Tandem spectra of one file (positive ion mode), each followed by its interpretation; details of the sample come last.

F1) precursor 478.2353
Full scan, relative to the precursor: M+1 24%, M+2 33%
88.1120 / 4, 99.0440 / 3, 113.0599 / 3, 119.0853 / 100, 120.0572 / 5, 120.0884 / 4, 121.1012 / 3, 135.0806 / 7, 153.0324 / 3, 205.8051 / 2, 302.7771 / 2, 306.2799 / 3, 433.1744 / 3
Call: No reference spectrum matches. Ranked ion formulas (unconfirmed): C26H37ClNO5+ (score 0.26, explains 66%). Fragments with one fitting formula: 135.0806 C9H11O+, 119.0853 C9H11+. It comes off at 1.8 min. CE 30.

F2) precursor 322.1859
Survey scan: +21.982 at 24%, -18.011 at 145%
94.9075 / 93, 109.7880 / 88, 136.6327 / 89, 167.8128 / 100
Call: Best ion formula, uncertain: C14H28NO7+. Another ion of the same compound would help confirm this. Some main peaks are unassigned, so the spectrum may be mixed. It comes off at 1.8 min. CE 30.

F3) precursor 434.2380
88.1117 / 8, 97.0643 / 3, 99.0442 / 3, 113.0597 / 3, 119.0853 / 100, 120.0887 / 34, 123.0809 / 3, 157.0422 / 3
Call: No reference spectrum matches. Formula: undetermined. Fragments with one fitting formula: 119.0853 C9H11+, 88.1117 C5H14N+. The spectrum may be mixed. It comes off at 1.8 min. CE 30.

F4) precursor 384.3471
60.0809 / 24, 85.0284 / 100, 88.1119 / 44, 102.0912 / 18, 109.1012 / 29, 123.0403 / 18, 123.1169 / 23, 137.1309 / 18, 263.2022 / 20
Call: Best ion formula, uncertain: C23H46NO3+. Estimated probability 0.82. The spectrum may be mixed. It comes off at 1.8 min. CE 30.
Fragment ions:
  60.0809 = C3H10N+
  85.0284 = C4H5O2+
  88.1119 = C5H14N+
  102.0912 = C5H12NO+
  109.1012 = C8H13+
  123.1169 = C9H15+

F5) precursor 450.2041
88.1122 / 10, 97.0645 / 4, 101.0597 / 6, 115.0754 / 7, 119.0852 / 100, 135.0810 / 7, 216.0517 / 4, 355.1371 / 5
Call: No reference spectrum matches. Formula: undetermined. Fragments with one fitting formula: 119.0852 C9H11+, 115.0754 C6H11O2+, 101.0597 C5H9O2+, 88.1122 C5H14N+. The spectrum may be mixed. It comes off at 1.8 min. CE 30.

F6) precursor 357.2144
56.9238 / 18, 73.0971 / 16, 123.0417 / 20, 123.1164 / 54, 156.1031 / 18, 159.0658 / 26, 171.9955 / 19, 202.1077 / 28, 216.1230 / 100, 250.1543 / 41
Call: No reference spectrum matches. Formula: undetermined. Fragments with one fitting formula: 123.1164 C9H15+. The spectrum may be mixed. It comes off at 1.8 min. CE 30.

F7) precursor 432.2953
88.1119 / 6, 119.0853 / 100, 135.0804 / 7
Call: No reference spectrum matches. Ranked ion formulas (unconfirmed): C22H42NO7+ (score 0.81, explains 71%). Assuming C22H42NO7+: main product ions: 135.0804 C9H11O+, 119.0853 C9H11+. The spectrum may be mixed. It comes off at 1.8 min. CE 30.

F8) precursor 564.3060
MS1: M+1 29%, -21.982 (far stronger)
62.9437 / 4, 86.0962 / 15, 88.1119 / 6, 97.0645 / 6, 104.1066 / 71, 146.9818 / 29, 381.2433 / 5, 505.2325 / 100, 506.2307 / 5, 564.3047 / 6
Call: Probably LPC 20:5, C28H48NO7P, as [M+Na]+. Estimated probability 0.71. It comes off at 1.8 min. CE 30.
Fragment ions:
  86.0962 = C5H12N+
  88.1119 = C5H14N+
  97.0645 = C6H9O+
  104.1066 = C5H14NO+
  146.9818 = C2H5NaO4P+
  505.2325 = C25H39NaO7P+ (C3H9N lost)
  564.3047 = C28H48NNaO7P+ precursor

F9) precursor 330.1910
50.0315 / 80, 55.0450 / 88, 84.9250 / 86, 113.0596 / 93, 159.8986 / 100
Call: Best ion formula, uncertain: C16H28NO6+. A better scan would help confirm this. Some main peaks are unassigned, so the spectrum may be mixed. The spectrum may be mixed. It comes off at 1.8 min. CE 30.

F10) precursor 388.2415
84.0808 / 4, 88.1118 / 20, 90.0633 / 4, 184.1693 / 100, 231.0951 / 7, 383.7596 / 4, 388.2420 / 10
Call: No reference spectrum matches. Ranked ion formulas (unconfirmed): C22H34N3OS+ (score 0.91, explains 83%). If right, neutral C22H33N3OS, [M+H]+. Assuming C22H34N3OS+: assigned ions: 231.0951 C13H15N2S+, 184.1693 C11H22NO+, 88.1118 C5H14N+, 84.0808 C5H10N+. The spectrum may be mixed. It comes off at 1.8 min. CE 30.

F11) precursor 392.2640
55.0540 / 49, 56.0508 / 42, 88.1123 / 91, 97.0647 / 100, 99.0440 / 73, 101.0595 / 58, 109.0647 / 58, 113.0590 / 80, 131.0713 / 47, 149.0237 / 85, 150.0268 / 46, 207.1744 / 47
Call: Best ion formula, uncertain: C19H38NO7+. Estimated probability 0.51. The spectrum may be mixed. It comes off at 1.8 min. CE 30.
Fragment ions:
  55.0540 = C4H7+
  88.1123 = C5H14N+
  97.0647 = C6H9O+
  99.0440 = C5H7O2+
  101.0595 = C5H9O2+
  109.0647 = C7H9O+
  113.0590 = C6H9O2+
  149.0237 = C8H5O3+
  207.1744 = C14H23O+

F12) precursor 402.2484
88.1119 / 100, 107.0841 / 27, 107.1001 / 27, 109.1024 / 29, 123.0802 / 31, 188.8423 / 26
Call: Best ion formula, uncertain: C20H36NO7+. A better scan would help confirm this. Estimated probability 0.71. The spectrum may be mixed. It comes off at 1.8 min. CE 30.
Fragment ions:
  88.1119 = C5H14N+
  123.0802 = C8H11O+

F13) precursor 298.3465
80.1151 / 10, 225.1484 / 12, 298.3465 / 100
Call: Best ion formula, uncertain: C20H44N+. A better scan would help confirm this. The spectrum may be mixed. It comes off at 1.8 min. CE 30.

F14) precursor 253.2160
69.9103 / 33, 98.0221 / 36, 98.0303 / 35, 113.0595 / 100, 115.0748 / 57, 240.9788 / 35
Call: Best ion formula, uncertain: C16H29O2+. Estimated probability 0.65. The spectrum may be mixed. It comes off at 1.8 min. CE 30.
Fragment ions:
  113.0595 = C6H9O2+
  115.0748 = C6H11O2+

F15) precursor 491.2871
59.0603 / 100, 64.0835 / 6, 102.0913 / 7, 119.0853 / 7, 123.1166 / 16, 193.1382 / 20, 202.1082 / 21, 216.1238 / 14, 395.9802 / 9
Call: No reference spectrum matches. Formula: undetermined. Fragments with one fitting formula: 123.1166 C9H15+, 119.0853 C9H11+, 102.0913 C5H12NO+, 59.0603 C2H7N2+. The spectrum may be mixed. It comes off at 1.8 min. CE 30.

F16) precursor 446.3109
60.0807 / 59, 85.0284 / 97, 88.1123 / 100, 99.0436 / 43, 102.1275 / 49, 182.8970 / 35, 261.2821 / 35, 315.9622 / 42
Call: Likely formula C23H43NO7 ([M+H]+, ion C23H44NO7+). Class: Fatty Acyls. A better scan would help confirm this. Estimated probability 0.91. The spectrum may be mixed. It comes off at 1.8 min. CE 30.
Fragment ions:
  60.0807 = C3H10N+
  85.0284 = C4H5O2+
  88.1123 = C5H14N+
  99.0436 = C5H7O2+
  102.1275 = C6H16N+

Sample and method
Sample origin: Caenorhabditis elegans
Mass spectrometer: Thermo Orbitrap ID-X Tribrid
Time: day 1 adult
Material: whole worms (day 1 adults)
Method: positive mode lipidomics, C18
Medium: NGM plates with OP50, 51 mM NaCl
Genotype: osm-8(dr170) mutant
Run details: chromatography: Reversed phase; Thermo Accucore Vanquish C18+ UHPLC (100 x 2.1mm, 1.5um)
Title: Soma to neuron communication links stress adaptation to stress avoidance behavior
